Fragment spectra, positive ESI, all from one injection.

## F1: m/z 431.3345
89.059:12 98.986:5 119.070:5[C5H11O3+] 177.112:4 311.295:100[C20H39O2+] 312.300:21 313.299:6 429.283:5
Annotation?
Ion C24H47O6+, likely [M+H]+ of C24H46O6; structure open. Estimated probability 0.79. It comes off at 483 s.
Ranked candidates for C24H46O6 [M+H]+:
  2-[2-(2-octadecanoyloxyethoxy)ethoxy]acetic acid, CCCCCCCCCCCCCCCCCC(=O)OCCOCCOCC(=O)O 0.48
  Sorbitan stearate, CCCCCCCCCCCCCCCCCC(=O)OCC(O)C1OCC(O)C1O 0.05
  none of these 0.47

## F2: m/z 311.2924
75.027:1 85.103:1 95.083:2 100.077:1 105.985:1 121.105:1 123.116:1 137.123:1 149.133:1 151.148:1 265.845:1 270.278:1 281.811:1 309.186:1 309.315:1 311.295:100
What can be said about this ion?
Ion formula probably C20H39O2+. This scan alone may not settle the call. It comes off at 488 s.

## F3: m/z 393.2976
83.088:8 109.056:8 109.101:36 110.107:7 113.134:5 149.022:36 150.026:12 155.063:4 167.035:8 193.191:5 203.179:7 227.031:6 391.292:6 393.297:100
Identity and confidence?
Ion formula probably C24H41O4+. This scan alone may not settle the call. It comes off at 504 s.

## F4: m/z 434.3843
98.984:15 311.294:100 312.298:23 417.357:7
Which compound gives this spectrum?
Ion formula C24H52NO5+; adduct and structure open. Much of the strong signal is not assigned to this ion. It comes off at 495 s.

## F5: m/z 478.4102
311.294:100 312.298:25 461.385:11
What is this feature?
Ion formula C26H56NO6+; adduct and structure open. Much of the strong signal is not assigned to this ion. It comes off at 494 s.

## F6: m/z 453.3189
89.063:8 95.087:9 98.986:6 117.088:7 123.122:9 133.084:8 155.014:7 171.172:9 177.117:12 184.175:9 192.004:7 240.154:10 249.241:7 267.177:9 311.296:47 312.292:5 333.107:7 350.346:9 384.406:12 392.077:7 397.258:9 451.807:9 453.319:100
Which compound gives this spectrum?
Ion formula probably C26H45O6+. This scan alone may not settle the call. It comes off at 483 s.

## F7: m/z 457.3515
81.069:8[C6H9+] 123.119:6 159.093:5 199.139:8 263.078:10 285.240:10[C17H33O3+] 310.361:7 311.260:12 311.294:100[C20H39O2+] 312.299:24 345.258:9 391.278:8 397.148:6 436.412:8 438.434:7 453.319:6 454.213:6 454.317:9 454.383:8 455.327:31 457.349:69[C26H49O6+ (precursor)]
Which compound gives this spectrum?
Ion formula probably C26H49O6+. This scan alone may not settle the call. Estimated probability 0.82. It comes off at 488 s.

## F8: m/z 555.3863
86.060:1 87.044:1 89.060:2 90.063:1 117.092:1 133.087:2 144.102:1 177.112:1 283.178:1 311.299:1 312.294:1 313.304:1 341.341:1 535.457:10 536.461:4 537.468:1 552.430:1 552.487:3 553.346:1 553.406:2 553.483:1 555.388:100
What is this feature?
Ion formula C29H56NaO8+; adduct and structure open. Another ion of the same compound would help confirm this. It comes off at 511 s.

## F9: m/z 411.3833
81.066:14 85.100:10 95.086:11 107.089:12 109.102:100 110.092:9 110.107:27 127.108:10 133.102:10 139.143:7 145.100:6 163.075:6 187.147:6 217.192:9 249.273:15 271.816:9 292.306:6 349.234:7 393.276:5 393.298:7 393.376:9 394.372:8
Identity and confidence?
Ion formula C26H51O3+; adduct and structure open. This scan alone may not settle the call. It comes off at 505 s.

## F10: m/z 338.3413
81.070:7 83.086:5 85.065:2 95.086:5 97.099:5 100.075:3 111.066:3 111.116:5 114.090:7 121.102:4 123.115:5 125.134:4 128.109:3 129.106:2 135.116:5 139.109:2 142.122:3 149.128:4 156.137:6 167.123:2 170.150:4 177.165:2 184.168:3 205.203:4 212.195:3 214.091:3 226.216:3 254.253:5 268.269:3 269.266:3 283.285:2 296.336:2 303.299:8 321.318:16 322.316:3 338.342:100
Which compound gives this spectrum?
Ion formula C22H44NO+; adduct and structure open. It comes off at 503 s.

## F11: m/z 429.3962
109.101:100[C8H13+] 118.089:4 121.100:5[C9H13+] 127.112:12[C8H15O+] 163.073:4 165.092:8 167.061:4 229.002:5 233.151:5 279.092:5 393.380:16 411.365:12 413.408:4 427.265:8 427.300:7
Annotation?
Ion formula probably C26H53O4+. This scan alone may not settle the call. Estimated probability 0.88. It comes off at 505 s.

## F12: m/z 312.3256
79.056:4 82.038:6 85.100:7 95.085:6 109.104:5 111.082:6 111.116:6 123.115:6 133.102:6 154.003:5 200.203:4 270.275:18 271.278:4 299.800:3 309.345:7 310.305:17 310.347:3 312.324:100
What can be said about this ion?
Ion formula C20H42NO+; adduct and structure open. This scan alone may not settle the call. It comes off at 497 s.

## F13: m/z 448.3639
103.038:11[C4H7O3+] 119.067:8 151.077:5 309.315:6[C21H41O+] 311.295:100[C20H39O2+] 312.295:31
What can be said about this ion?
Ion formula probably C24H50NO6+. Another ion of the same compound would help confirm this. Estimated probability 0.86. It comes off at 485 s.

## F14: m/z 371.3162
101.059:8[C5H9O2+] 102.062:7 111.043:25[C6H7O2+] 129.054:100[C6H9O3+] 130.064:7 147.064:48[C6H11O4+] 175.864:6 212.969:9 230.165:5 241.175:12 259.191:13[C14H27O4+] 313.083:7 324.331:6 328.202:7 356.078:10 357.063:6 369.309:14
Annotation?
Ion formula C22H43O4+; adduct and structure open. This scan alone may not settle the call. Estimated probability 0.96. It comes off at 503 s.

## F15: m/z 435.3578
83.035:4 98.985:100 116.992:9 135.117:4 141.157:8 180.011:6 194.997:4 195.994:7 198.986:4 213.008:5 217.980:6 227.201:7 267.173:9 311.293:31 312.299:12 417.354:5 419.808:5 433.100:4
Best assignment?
Ion formula probably C24H52O4P+. This scan alone may not settle the call. It comes off at 499 s.

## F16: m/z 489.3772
81.030:11 84.090:8 85.100:8 109.092:9 211.242:8[C15H31+] 264.084:6 279.106:7 296.333:7 310.899:7 311.067:6 311.293:100[C20H39O2+] 311.336:6 312.300:10 314.272:10 325.285:5 325.321:27 351.332:7 411.357:7 411.902:5 419.372:5[C24H51O5+ (loss of C3H2O2)] 433.334:8 439.848:8 475.417:7 486.498:9 487.054:6 487.282:6 487.339:11 487.374:22 487.432:9
Best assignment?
Ion formula C27H53O7+; adduct and structure open. This scan alone may not settle the call. Estimated probability 0.95. It comes off at 509 s.

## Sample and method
Source: Homo sapiens
Acquired on: maXis
Study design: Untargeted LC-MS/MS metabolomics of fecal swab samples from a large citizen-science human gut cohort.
Clinical group: unhealthy (not otherwise specified)
Material: feces
Extract: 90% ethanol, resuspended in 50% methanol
Dataset: AmericanGut3K dataset
Keywords: Fecal
